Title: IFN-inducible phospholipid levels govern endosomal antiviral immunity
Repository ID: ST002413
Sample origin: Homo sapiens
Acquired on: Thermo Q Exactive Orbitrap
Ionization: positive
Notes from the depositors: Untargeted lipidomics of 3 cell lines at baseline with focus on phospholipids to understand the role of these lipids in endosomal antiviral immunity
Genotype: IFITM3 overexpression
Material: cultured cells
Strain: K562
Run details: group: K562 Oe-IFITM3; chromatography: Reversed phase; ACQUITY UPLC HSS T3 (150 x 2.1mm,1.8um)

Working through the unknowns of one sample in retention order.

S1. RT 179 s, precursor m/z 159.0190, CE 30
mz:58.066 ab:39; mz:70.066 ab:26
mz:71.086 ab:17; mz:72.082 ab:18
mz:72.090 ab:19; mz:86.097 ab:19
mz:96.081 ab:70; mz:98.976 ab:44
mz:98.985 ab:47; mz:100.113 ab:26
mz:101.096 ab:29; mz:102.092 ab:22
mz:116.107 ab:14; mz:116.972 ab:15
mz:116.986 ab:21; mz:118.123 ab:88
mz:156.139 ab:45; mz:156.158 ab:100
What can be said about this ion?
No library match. No formula scored well. The spectrum may be mixed.

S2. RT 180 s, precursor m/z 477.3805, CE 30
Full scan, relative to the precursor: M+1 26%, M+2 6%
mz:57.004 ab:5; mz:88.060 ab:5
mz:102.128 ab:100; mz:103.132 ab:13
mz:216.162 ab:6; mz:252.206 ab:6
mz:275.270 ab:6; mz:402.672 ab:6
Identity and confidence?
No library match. Formula candidates: C27H49N4O3+ (score 0.27, explains 53%). Low-mass fragments fit 102.128 C6H16N+.

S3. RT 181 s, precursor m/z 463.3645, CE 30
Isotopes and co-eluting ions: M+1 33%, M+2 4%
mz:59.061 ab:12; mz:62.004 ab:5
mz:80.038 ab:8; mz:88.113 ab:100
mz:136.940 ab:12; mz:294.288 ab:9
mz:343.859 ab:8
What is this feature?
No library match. Formula candidates: C26H47N4O3+ (score 0.26, explains 36%). Low-mass fragments fit 88.113 C5H14N+.
